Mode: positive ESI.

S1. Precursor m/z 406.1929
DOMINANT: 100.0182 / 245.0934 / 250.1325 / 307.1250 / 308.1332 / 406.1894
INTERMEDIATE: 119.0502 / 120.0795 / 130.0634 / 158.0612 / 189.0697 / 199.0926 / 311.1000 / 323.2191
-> Ion formula probably C20H28N3O6+. This ion alone may not settle the call. Estimated probability 0.56. RT = 255 s.
Annotated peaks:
- 119.0502 = C8H7O+
- 120.0795 = C8H10N+
- 158.0612 = C10H8NO+
- 189.0697 = C15H9+
- 199.0926 = C5H15N2O6+
- 311.1000 = C17H15N2O4+

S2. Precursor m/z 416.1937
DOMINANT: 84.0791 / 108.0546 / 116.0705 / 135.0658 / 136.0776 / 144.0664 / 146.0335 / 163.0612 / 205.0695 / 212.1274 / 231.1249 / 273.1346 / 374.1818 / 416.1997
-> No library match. No formula scored well. Precursor loses C2H2O to 374.1818. Low-mass fragments fit 116.0705 C5H10NO2+, 84.0791 C5H10N+. Commonly read as 84.0791 (lysine or pipecolate immonium), though other structures fit. RT = 267 s

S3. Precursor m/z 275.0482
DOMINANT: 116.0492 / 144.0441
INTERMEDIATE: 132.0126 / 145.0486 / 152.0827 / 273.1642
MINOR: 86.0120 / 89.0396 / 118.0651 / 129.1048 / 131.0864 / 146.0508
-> Ion C13H11N2O3S+, likely [M+H]+ of C13H10N2O3S; structure open. A better scan would help confirm this. Estimated probability 0.79. RT = 269 s.
Annotated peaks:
- 89.0396 = C7H5+
- 116.0492 = C8H6N+
- 118.0651 = C8H8N+
- 131.0864 = C10H11+
- 132.0126 = C4H6NO2S+
- 144.0441 = C9H6NO+
Chance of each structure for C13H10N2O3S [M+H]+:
- Indolokine A4, O=C(C1=NC(C(=O)O)CS1)c1c[nH]c2ccccc12: 35%
- something else: 65%

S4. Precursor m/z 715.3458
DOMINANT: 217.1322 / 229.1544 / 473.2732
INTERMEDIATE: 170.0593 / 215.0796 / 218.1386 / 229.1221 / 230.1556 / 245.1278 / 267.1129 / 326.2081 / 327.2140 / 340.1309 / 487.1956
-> Ion C35H51N6O8S+, likely [M+H]+ of C35H50N6O8S; structure open. A better scan would help confirm this. Estimated probability 0.76. RT = 275 s.
Annotated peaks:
- 229.1544 = C11H21N2O3+
- 245.1278 = C14H17N2O2+

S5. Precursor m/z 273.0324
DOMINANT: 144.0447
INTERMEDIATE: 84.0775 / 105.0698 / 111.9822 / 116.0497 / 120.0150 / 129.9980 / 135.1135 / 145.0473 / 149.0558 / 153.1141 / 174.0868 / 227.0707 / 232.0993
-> Ion formula probably C13H9N2O3S+. Class: Indoles and derivatives. Estimated probability 0.58. RT = 283 s.
Annotated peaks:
- 116.0497 = C8H6N+
- 144.0447 = C9H6NO+
Chance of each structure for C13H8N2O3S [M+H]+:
- Indolokine A5, O=C(O)c1csc(C(=O)c2c[nH]c3ccccc23)n1: 48%
- something else: 52%

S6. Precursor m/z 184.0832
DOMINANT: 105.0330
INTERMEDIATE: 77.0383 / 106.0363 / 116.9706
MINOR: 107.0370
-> Likely Benzophenone, O=C(c1ccccc1)c1ccccc1 (C13H10O, [M+H]+). Class: Benzene and substituted derivatives. The selected precursor is its M+1 isotope peak. Estimated probability 0.81. RT = 348 s

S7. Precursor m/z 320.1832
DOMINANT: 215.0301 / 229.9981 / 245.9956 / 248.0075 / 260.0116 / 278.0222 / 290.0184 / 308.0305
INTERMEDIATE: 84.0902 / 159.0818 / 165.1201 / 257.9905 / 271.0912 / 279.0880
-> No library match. No formula scored well. RT = 378 s

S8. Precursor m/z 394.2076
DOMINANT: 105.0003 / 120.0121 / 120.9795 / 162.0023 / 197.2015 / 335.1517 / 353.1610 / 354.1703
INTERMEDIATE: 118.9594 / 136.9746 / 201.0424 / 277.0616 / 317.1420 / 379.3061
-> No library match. No formula scored well. RT = 383 s

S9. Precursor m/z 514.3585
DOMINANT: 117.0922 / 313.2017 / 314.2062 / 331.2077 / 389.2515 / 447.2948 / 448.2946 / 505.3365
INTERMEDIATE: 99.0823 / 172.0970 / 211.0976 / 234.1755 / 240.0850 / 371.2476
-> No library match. No formula scored well. Low-mass fragments fit 99.0823 C6H11O+. RT = 454 s

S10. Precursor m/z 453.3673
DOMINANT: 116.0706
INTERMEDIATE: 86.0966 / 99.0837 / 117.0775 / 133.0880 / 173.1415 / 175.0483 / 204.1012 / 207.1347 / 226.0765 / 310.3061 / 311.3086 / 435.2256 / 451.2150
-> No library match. Candidate ion formulas, none certain: C26H49N2O4+, score 0.23. Low-mass fragments fit 116.0706 C5H10NO2+, 86.0966 C5H12N+. RT = 482 s

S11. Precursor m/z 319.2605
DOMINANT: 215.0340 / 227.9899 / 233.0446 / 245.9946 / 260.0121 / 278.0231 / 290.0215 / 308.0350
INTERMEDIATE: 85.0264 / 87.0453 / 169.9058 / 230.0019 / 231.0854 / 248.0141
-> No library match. No formula scored well. Low-mass fragments fit 87.0453 C4H7O2+. RT = 495 s

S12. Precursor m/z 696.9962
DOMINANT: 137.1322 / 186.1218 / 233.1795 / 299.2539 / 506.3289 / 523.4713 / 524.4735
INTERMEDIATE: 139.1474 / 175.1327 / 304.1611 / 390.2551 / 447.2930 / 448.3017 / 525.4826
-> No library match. No formula scored well. Low-mass fragments fit 139.1474 C10H19+. RT = 545 s

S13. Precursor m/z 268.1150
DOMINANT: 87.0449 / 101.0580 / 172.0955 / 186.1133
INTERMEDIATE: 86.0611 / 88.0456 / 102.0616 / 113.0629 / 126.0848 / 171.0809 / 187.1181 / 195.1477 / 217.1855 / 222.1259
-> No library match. Candidate ion formulas, none certain: C13H18NO5+, score 0.13. Low-mass fragments fit 87.0449 C4H7O2+, 86.0611 C4H8NO+. RT = 578 s

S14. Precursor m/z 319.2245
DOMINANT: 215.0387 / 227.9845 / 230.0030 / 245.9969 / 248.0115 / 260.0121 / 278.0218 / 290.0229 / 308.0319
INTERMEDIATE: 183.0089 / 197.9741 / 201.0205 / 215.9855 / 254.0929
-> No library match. No formula scored well. RT = 782 s

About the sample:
Source given for the study: environmental samples
Acquired on: maXis
Preparation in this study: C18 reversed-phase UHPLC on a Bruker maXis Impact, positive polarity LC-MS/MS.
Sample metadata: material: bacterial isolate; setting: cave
Title: Cave Bacteria Metabolic Profiling
MassIVE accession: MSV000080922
